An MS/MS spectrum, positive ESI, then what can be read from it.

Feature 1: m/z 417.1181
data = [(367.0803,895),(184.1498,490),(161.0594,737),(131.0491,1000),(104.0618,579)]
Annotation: [M+H]+ of C21H20O9; best candidate, uncertain: Cleomiscosin C, COc1cc(C2Oc3c(OC)cc4ccc(=O)oc4c3OC2CO)cc(OC)c1O.
Assigned peaks: 367.0803 = C20H15O7+ (CH6O2 lost); 161.0594 = C10H9O2+; 131.0491 = C9H7O+; 104.0618 = C8H8+•
Possible structures for C21H20O9 [M+H]+ (probability): Cleomiscosin C, COc1cc(C2Oc3c(OC)cc4ccc(=O)oc4c3OC2CO)cc(OC)c1O (55%); Aleuritin, COc1cc(C2Oc3c(OC)cc4oc(=O)ccc4c3OC2CO)cc(OC)c1O (6%); Clemiscosin D, COc1cc(C2Oc3c(c(OC)cc4ccc(=O)oc34)OC2CO)cc(OC)c1O (4%); none of these (35%)
